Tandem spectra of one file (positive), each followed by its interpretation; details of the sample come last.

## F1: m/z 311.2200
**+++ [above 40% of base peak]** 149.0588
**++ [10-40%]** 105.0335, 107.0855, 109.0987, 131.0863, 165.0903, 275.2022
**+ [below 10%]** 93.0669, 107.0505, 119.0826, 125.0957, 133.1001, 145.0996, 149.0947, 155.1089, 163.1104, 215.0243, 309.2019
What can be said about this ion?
Likely formula C18H30O4 ([M+H]+, ion C18H31O4+). Confidence 0.71. RT = 5.2 min.
Peak assignments: 275.2022 C18H27O2+ (2 H2O lost) | 165.0903 C10H13O2+ (C8H18O2 lost) | 163.1104 C11H15O+ (C7H16O3 lost) | 149.0947 C10H13O+ (C8H18O3 lost) | 149.0588 C9H9O2+ (C9H22O2 lost) | 145.0996 C11H13+ (C7H18O4 lost) | 133.1001 C10H13+ (C8H18O4 lost) | 131.0863 C10H11+ (C8H20O4 lost) | 125.0957 C8H13O+ (C10H18O3 lost) | 107.0855 C8H11+ | 107.0505 C7H7O+ | 105.0335 C7H5O+

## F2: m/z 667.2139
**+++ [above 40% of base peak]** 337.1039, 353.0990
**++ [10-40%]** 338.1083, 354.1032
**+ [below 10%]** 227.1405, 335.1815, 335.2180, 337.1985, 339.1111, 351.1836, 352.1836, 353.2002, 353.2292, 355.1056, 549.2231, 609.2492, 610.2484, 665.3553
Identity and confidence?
Formula candidates: C36H36NaO11+ (score 0.11, explains 90%). RT = 5.2 min

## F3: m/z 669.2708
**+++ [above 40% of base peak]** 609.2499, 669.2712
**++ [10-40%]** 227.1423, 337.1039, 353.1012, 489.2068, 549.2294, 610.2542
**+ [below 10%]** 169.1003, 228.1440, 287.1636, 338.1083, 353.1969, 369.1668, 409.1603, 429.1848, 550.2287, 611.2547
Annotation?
Tentative composition C30H46NaO15+. Confidence 0.69. RT = 5.3 min.
Peak assignments: 669.2712 precursor | 609.2499 C28H42NaO13+ (C2H4O2 lost) | 489.2068 C24H34NaO9+ (C6H12O6 lost) | 429.1848 C22H30NaO7+ | 409.1603 C13H29O14+ | 369.1668 C20H26NaO5+

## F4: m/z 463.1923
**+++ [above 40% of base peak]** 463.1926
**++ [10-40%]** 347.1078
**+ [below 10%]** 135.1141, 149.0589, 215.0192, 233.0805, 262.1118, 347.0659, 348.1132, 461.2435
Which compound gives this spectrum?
Likely formula C22H32O9 ([M+Na]+, ion C22H32NaO9+). Confidence 0.86. RT = 5.3 min.
Peak assignments: 463.1926 precursor | 347.1078 C16H20NaO7+ (C6H12O2 lost) | 215.0192 C8H7O7+

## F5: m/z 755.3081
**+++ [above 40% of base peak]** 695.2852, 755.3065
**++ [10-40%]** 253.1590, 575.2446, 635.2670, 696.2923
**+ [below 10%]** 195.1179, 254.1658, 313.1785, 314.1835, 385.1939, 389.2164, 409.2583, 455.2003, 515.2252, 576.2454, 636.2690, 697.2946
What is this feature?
Tentative composition C34H52NaO17+. Confidence 0.67. RT = 5.5 min.
Peak assignments: 755.3065 precursor | 695.2852 C32H48NaO15+ (C2H4O2 lost) | 575.2446 C28H40NaO11+ (C6H12O6 lost) | 515.2252 C26H36NaO9+ | 455.2003 C24H32NaO7+ | 195.1179 C15H15+

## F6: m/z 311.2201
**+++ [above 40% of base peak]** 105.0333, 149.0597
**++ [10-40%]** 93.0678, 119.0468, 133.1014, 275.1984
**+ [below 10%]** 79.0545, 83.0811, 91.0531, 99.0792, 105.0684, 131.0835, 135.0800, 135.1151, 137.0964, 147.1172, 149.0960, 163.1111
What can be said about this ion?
Tentative composition C18H31O4+. Confidence 0.82. RT = 5.5 min.
Peak assignments: 275.1984 C18H27O2+ (2 H2O lost) | 163.1111 C11H15O+ (C7H16O3 lost) | 149.0960 C10H13O+ (C8H18O3 lost) | 149.0597 C9H9O2+ (C9H22O2 lost) | 147.1172 C11H15+ (C7H16O4 lost) | 137.0964 C9H13O+ (C9H18O3 lost) | 135.0800 C9H11O+ (C9H20O3 lost) | 133.1014 C10H13+ (C8H18O4 lost) | 105.0684 C8H9+ | 105.0333 C7H5O+ | 99.0792 C6H11O+ | 91.0531 C7H7+ | 79.0545 C6H7+

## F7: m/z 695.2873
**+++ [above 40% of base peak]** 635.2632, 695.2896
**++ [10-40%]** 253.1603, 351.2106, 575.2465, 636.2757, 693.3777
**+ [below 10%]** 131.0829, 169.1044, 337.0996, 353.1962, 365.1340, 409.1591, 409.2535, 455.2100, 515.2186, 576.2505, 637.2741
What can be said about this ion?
Tentative composition C32H48NaO15+. Confidence 0.58. RT = 5.5 min.
Peak assignments: 695.2896 precursor | 635.2632 C30H44NaO13+ (C2H4O2 lost) | 515.2186 C24H35O12+ (C8H13NaO3 lost) | 253.1603 C18H21O+

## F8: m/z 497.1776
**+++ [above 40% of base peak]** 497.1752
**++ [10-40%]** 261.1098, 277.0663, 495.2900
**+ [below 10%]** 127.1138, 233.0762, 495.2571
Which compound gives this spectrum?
Likely formula C25H30O9 ([M+Na]+, ion C25H30NaO9+). A better scan would help confirm this. Confidence 0.86. RT = 5.6 min.
Peak assignments: 497.1752 precursor | 277.0663 C12H14NaO6+ | 233.0762 C11H14NaO4+ | 127.1138 C8H15O+

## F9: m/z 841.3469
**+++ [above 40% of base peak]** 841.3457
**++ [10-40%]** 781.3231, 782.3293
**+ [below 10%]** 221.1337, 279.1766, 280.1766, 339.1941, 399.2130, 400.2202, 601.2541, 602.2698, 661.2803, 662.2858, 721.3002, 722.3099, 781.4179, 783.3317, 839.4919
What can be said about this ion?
Neutral losses: C2H4O2 to 781.3231, C6H12O6 to 661.2803. RT = 5.7 min

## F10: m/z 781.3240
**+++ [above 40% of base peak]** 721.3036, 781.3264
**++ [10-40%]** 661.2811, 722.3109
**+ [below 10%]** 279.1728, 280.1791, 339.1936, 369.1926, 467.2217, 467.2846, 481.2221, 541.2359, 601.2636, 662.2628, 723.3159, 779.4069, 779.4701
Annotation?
Likely formula C36H54O17 ([M+Na]+, ion C36H54NaO17+). A better scan would help confirm this. Confidence 0.79. RT = 5.7 min.
Peak assignments: 781.3264 precursor | 721.3036 C34H50NaO15+ (C2H4O2 lost) | 601.2636 C30H42NaO11+ (C6H12O6 lost) | 467.2217 C22H36NaO9+

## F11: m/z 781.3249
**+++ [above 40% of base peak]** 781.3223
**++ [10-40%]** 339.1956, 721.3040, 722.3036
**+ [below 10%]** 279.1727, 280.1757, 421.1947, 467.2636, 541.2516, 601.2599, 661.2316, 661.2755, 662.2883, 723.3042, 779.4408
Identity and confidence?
Likely formula C36H54O17 ([M+Na]+, ion C36H54NaO17+). A better scan would help confirm this. Confidence 0.79. RT = 5.8 min.
Peak assignments: 781.3223 precursor | 721.3040 C34H50NaO15+ (C2H4O2 lost) | 601.2599 C30H42NaO11+ (C6H12O6 lost)

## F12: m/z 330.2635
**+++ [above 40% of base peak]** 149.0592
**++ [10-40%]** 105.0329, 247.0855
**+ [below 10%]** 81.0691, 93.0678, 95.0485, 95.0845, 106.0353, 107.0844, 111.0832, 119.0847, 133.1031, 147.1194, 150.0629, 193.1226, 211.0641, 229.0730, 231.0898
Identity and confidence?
Tentative composition C18H36NO4+. A better scan would help confirm this. Confidence 0.90. RT = 5.9 min.
Peak assignments: 149.0592 C9H9O2+ (C9H27NO2 lost) | 133.1031 C10H13+ (C8H23NO4 lost) | 107.0844 C8H11+ | 105.0329 C7H5O+ | 81.0691 C6H9+

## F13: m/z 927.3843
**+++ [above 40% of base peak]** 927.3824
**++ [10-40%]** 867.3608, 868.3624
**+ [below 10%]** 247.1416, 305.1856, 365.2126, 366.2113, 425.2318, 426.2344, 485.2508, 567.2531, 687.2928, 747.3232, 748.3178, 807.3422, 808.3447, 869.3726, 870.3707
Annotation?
Neutral losses: C2H4O2 to 867.3608, C6H12O6 to 747.3232. RT = 5.9 min

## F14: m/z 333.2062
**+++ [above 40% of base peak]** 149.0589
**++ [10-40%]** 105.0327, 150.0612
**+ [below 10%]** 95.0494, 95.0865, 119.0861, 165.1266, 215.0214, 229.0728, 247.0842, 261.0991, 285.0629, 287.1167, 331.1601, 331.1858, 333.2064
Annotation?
Tentative composition C18H30NaO4+. Another ion of the same compound would help confirm this. Confidence 0.88. RT = 5.9 min

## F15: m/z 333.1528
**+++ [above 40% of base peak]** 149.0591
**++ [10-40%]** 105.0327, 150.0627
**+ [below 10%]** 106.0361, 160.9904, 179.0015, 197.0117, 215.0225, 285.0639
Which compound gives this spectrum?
Likely Diethylene glycol dibenzoate, O=C(OCCOCCOC(=O)c1ccccc1)c1ccccc1 (C18H18O5, [M+NH4]+). What was isolated is the M+1 isotope of that ion. Confidence 0.70. RT = 6.0 min

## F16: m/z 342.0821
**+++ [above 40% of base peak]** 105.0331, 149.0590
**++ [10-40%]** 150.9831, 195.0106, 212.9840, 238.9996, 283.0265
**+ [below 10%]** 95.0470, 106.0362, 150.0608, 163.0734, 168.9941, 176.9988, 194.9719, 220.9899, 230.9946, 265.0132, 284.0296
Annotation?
Reads as calcium adduct ion (CaC17H19N2OCl+). Confidence 0.55. RT = 6.0 min

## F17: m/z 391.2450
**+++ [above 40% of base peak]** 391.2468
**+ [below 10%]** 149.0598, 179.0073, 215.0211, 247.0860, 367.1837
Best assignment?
Tentative composition C21H36NaO5+. Another ion of the same compound would help confirm this. RT = 6.3 min

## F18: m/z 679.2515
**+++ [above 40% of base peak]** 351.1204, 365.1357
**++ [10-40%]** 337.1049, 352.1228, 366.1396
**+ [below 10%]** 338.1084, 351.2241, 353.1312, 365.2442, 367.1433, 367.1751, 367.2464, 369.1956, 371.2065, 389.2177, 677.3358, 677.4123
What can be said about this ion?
Tentative composition C38H40NaO10+. Confidence 0.60. RT = 6.4 min

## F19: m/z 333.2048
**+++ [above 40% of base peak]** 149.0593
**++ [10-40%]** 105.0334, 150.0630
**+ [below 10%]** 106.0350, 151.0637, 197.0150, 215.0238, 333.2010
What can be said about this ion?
Tentative composition C20H29O4+. May be an in-source fragment. Confidence 0.70. RT = 6.4 min.
Peak assignments: 149.0593 C9H9O2+ (C11H20O2 lost) | 105.0334 C7H5O+

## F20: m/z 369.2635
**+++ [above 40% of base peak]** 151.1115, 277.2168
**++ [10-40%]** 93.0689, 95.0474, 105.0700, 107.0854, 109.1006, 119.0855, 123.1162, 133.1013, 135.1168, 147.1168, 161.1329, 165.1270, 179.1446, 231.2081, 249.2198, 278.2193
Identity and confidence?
Probably MG 18:3;O, C21H36O5, as [M+H]+. Confidence 0.71. RT = 6.4 min.
Peak assignments: 277.2168 C18H29O2+ (C3H8O3 lost) | 249.2198 C17H29O+ (C4H8O4 lost) | 179.1446 C12H19O+ (C9H18O4 lost) | 165.1270 C11H17O+ | 161.1329 C12H17+ | 151.1115 C10H15O+ | 147.1168 C11H15+ | 135.1168 C10H15+ | 133.1013 C10H13+ | 123.1162 C9H15+ | 119.0855 C9H11+ | 109.1006 C8H13+ | 107.0854 C8H11+ | 105.0700 C8H9+ | 95.0474 C6H7O+ | 93.0689 C7H9+

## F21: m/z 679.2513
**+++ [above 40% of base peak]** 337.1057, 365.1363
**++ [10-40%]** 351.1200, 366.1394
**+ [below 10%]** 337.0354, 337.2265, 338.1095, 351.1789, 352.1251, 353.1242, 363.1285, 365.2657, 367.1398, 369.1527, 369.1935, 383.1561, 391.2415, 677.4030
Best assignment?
Likely formula C19H20O5 ([2M+Na]+, ion C38H40NaO10+). Class: Benzene and substituted derivatives. Another ion of the same compound would help confirm this. Confidence 0.85. RT = 6.4 min.
Peak assignments: 369.1935 C19H29O7+

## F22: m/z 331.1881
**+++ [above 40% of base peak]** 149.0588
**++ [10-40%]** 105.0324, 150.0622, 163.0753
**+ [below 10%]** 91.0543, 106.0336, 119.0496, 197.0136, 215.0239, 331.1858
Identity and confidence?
Tentatively 2-(2-heptoxyethoxy)ethyl benzoate, CCCCCCCOCCOCCOC(=O)c1ccccc1 (C18H28O4, [M+Na]+). Confidence 0.58. RT = 6.4 min.
Candidates for C18H28O4 [M+Na]+, with the chance of each: 2-(2-heptoxyethoxy)ethyl benzoate, CCCCCCCOCCOCCOC(=O)c1ccccc1 0.58 | not listed 0.42
Peak assignments: 331.1858 precursor | 163.0753 C10H11O2+ (C8H17NaO2 lost) | 119.0496 C8H7O+

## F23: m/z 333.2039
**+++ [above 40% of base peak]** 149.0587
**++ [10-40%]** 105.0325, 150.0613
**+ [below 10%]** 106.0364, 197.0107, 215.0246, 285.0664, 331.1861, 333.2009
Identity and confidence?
Tentative composition C20H29O4+. May be an in-source fragment. Confidence 0.72. RT = 6.4 min.
Peak assignments: 149.0587 C9H9O2+ (C11H20O2 lost) | 105.0325 C7H5O+

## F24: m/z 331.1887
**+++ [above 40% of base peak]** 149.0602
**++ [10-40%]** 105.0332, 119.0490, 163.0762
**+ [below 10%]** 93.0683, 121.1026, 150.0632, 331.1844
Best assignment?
Tentatively 2-(2-heptoxyethoxy)ethyl benzoate, CCCCCCCOCCOCCOC(=O)c1ccccc1 (C18H28O4, [M+Na]+). Confidence 0.58. RT = 6.5 min.
Candidates for C18H28O4 [M+Na]+, with the chance of each: 2-(2-heptoxyethoxy)ethyl benzoate, CCCCCCCOCCOCCOC(=O)c1ccccc1 0.58 | not listed 0.42
Peak assignments: 163.0762 C10H11O2+ (C8H17NaO2 lost) | 149.0602 C9H9O2+ (C9H19NaO2 lost) | 119.0490 C8H7O+ | 105.0332 C7H5O+

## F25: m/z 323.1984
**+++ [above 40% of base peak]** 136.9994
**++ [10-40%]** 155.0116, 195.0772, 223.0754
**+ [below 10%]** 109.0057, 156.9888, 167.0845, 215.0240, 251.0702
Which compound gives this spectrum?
Tentatively butyl 3-dibutoxyphosphorylpropanoate, CCCCOC(=O)CCP(=O)(OCCCC)OCCCC (C15H31O5P, [M+H]+). Class: Organic phosphonic acids and derivatives. Confidence 0.68. RT = 6.5 min.
Candidates for C15H31O5P [M+H]+, with the chance of each: butyl 3-dibutoxyphosphorylpropanoate, CCCCOC(=O)CCP(=O)(OCCCC)OCCCC 0.68 | not listed 0.32
Peak assignments: 223.0754 C8H16O5P+ (C7H16 lost) | 195.0772 C7H16O4P+ (C8H16O lost) | 136.9994 C3H6O4P+ (C12H26O lost) | 109.0057 C2H6O3P+

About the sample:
Source: Homo sapiens
Acquired on: maXis
Preparation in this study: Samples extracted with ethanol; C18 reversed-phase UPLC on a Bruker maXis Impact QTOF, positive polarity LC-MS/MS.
Method: C18 RP-UPLC maXis Impact positive mode
Clinical group: healthy late preterm infant
Material: skin swab
